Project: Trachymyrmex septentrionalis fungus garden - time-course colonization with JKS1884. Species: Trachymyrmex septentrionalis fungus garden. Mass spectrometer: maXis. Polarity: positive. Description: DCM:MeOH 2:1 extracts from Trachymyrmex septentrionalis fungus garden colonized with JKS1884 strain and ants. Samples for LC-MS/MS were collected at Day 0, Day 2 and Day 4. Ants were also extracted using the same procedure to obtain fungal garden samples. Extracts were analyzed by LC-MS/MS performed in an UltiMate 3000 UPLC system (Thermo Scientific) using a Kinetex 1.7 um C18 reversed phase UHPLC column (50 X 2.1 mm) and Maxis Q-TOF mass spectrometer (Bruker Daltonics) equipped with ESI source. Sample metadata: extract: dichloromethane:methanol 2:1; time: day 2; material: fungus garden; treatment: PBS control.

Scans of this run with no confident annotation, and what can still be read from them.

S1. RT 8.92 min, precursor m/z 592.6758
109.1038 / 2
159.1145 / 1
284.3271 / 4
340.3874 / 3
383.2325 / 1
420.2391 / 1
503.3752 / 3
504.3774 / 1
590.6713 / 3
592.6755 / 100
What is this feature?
Ion formula C41H86N+; adduct and structure open. This scan alone may not settle the call.

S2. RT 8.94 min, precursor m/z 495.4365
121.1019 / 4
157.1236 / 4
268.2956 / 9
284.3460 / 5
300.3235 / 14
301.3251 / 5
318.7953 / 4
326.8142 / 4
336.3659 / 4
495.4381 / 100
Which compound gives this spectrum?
Ion formula probably C29H60NaO4+. This ion alone may not settle the call.

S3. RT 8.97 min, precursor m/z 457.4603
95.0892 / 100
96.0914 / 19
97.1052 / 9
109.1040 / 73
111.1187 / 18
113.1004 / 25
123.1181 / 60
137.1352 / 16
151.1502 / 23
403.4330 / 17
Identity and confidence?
C29H61O3+; most likely C29H60O3 as [M+H]+. No structure assigned. Some main peaks are unassigned, so the spectrum may be mixed.

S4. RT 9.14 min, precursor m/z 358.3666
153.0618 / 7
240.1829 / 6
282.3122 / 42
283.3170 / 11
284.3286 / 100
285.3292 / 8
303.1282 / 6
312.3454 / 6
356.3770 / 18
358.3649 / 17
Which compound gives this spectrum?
Ion formula C22H48NO2+; adduct and structure open. This scan alone may not settle the call.

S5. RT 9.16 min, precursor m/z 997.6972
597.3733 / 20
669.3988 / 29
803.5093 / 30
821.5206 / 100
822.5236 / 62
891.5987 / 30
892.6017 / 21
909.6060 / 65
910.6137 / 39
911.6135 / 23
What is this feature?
Ion formula probably C61H99NaO7P+. This ion alone may not settle the call.

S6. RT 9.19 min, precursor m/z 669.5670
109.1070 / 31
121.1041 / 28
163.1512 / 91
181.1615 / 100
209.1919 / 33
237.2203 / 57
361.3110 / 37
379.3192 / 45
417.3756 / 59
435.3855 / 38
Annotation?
No confident formula. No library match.

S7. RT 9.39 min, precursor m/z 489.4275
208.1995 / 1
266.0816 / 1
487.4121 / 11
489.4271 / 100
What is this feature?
Ion formula probably C30H58NaO3+. This ion alone may not settle the call.

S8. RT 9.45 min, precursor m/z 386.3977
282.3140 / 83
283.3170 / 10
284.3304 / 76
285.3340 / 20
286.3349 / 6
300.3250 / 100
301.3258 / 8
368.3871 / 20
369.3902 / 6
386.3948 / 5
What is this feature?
Ion formula probably C24H52NO2+. This ion alone may not settle the call.

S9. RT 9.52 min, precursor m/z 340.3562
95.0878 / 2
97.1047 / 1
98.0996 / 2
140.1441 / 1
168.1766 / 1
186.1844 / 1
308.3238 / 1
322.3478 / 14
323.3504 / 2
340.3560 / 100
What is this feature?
Mass differences fit H2O to 322.3478. Tentative formulas, best first: C22H46NO+, score 0.95. The first would be C22H45NO as [M+H]+. Assuming C22H46NO+: fragments: 322.3478 C22H44N+, 168.1766 C11H22N+, 140.1441 C9H18N+. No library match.

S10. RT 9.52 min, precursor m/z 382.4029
109.1060 / 3
110.0973 / 3 (C7H12N+)
137.1350 / 2
326.3354 / 3
340.3569 / 28 (C22H46NO+ (loss of C3H6))
340.3936 / 16 (C23H50N+ (loss of C2H2O))
341.3608 / 7
380.3488 / 2
380.3900 / 2
382.4039 / 100 (C25H52NO+ precursor)
Identity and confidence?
Ion formula probably C25H52NO+.

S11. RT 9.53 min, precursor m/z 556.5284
252.2672 / 16
256.2644 / 19 (C16H34NO+)
264.2681 / 100
265.2693 / 19
282.2796 / 49 (C18H36NO+)
300.2906 / 37 (C18H38NO2+)
318.3003 / 15 (C18H40NO3+)
520.5046 / 9
538.5253 / 20 (C34H68NO3+ (loss of H2O))
539.5278 / 8
Which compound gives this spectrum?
Ion formula C34H70NO4+; adduct and structure open. Likely class: Sphingolipids.

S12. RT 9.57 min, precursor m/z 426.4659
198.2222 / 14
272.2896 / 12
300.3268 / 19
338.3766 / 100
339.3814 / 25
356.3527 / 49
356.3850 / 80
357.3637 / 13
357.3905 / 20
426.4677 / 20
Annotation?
Ion formula probably C28H60NO+. This scan alone may not settle the call. Some main peaks are unassigned, so the spectrum may be mixed.

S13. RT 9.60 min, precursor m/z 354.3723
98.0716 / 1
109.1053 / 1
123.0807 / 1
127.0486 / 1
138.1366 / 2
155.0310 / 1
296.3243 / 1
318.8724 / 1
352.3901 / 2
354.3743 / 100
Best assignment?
Ion formula probably C23H48NO+. This scan alone may not settle the call.

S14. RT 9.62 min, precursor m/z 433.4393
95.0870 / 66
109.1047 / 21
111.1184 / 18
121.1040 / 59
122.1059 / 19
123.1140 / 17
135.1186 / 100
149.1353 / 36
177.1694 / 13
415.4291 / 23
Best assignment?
Ion formula probably C30H57O+.

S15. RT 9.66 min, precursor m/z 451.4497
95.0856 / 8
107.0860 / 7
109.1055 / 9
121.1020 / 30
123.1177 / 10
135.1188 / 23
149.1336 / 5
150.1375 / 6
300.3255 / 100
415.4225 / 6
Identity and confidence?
Ion formula probably C30H59O2+. This scan alone may not settle the call. Some main peaks are unassigned, so the spectrum may be mixed.

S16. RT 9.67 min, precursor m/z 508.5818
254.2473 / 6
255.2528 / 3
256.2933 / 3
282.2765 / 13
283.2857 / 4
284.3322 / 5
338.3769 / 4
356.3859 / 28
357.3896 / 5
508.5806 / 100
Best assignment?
Ion formula probably C35H74N+. This scan alone may not settle the call.

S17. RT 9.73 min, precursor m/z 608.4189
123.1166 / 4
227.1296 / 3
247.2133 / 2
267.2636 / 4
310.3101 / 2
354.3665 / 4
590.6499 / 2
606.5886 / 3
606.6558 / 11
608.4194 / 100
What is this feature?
Ion formula probably C36H60NNaO3P+. This ion alone may not settle the call.

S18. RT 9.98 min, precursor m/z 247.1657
107.0580 / 8
124.0880 / 100 (C6H10N3+)
125.0947 / 17
148.0871 / 25 (C8H10N3+ (loss of C4H9N3))
149.0920 / 5
150.1031 / 6 (C8H12N3+ (loss of C4H7N3))
230.8812 / 6
245.1452 / 6
Identity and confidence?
Ion formula probably C12H19N6+.

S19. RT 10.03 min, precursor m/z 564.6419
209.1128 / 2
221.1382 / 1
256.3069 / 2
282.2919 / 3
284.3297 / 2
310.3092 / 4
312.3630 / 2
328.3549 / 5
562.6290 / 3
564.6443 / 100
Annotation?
Ion formula probably C39H82N+.

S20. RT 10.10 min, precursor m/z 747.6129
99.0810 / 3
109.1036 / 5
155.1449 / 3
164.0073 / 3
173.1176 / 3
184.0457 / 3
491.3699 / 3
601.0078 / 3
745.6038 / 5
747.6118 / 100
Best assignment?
Ion formula probably C44H84NaO7+. This ion alone may not settle the call.

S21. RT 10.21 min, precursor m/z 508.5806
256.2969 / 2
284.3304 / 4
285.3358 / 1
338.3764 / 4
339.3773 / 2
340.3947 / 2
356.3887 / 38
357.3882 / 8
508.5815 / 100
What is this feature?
Ion formula probably C35H74N+. This scan alone may not settle the call.

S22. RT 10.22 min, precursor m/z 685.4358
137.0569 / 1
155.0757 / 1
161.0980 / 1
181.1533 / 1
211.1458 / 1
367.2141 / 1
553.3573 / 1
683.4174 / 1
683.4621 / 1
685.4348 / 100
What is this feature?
Ion formula C42H63NaO4P+; adduct and structure open. This ion alone may not settle the call.

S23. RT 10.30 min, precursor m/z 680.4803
439.2050 / 25 (C26H32O4P+)
440.2071 / 8
495.2647 / 100
496.2680 / 30
497.2738 / 8
551.3295 / 79 (C34H48O4P+)
552.3322 / 26
607.3925 / 44 (C38H56O4P+ (loss of C4H11N))
608.3988 / 21
663.4547 / 16 (C42H64O4P+ (loss of NH3))
Which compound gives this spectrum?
Ion formula probably C42H67NO4P+. Likely class: Organic phosphoric acids and derivatives.

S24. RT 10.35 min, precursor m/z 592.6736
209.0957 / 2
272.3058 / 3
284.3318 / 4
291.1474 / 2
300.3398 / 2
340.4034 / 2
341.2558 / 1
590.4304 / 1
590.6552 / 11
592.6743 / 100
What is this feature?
Ion formula C41H86N+; adduct and structure open. This scan alone may not settle the call.

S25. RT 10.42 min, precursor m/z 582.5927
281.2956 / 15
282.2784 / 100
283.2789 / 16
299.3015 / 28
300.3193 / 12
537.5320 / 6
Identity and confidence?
Ion formula probably C36H76N3O2+. This scan alone may not settle the call.

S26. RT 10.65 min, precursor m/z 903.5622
460.2240 / 32 (C27H30N3O4+)
519.2379 / 35 (C31H35O7+)
520.2452 / 100 (C29H34N3O6+)
521.2495 / 32
575.2562 / 15
606.2820 / 78
607.2855 / 19
635.2877 / 17 (C37H39N4O6+)
886.5666 / 21 (C55H74N4O6+•)
903.5690 / 84 (C55H75N4O7+ precursor)
What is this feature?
Ion formula probably C55H75N4O7+. The call may need more than this one scan.

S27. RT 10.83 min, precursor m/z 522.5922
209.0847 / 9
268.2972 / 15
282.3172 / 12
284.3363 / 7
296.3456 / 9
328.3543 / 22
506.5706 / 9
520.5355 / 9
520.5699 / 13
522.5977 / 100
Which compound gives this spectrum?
Ion formula probably C36H76N+. This scan alone may not settle the call.

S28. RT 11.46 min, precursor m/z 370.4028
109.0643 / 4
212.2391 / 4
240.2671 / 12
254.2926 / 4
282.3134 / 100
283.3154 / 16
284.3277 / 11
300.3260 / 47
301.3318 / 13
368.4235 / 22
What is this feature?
Ion formula probably C24H52NO+. This scan alone may not settle the call.

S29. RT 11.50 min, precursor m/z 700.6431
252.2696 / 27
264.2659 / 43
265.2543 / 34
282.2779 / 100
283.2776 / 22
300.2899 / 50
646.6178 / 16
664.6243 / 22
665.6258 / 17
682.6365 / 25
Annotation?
C42H86NO6+; most likely C42H85NO6 as [M+H]+. No structure assigned.

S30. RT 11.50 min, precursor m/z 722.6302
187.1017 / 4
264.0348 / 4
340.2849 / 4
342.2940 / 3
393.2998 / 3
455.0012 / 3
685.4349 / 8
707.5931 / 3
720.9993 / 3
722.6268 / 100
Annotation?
Ion formula C42H85NNaO6+; adduct and structure open. This ion alone may not settle the call.

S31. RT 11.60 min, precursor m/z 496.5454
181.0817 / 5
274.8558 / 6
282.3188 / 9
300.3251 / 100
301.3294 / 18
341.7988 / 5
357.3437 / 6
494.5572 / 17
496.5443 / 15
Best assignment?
Ion formula probably C33H70NO+. This scan alone may not settle the call.

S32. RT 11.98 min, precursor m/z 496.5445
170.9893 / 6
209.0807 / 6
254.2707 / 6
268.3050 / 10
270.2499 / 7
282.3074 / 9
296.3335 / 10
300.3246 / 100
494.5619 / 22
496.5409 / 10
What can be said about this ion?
Ion formula C33H70NO+; adduct and structure open. This scan alone may not settle the call.

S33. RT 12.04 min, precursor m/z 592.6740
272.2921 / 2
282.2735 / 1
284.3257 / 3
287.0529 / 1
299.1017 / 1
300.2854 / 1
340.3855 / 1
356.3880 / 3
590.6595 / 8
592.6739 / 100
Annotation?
Ion formula probably C41H86N+.

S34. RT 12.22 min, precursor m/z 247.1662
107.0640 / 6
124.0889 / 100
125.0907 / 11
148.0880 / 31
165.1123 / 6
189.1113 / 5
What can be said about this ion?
Ion formula C12H19N6+; adduct and structure open. This ion alone may not settle the call. Some main peaks are unassigned, so the spectrum may be mixed.
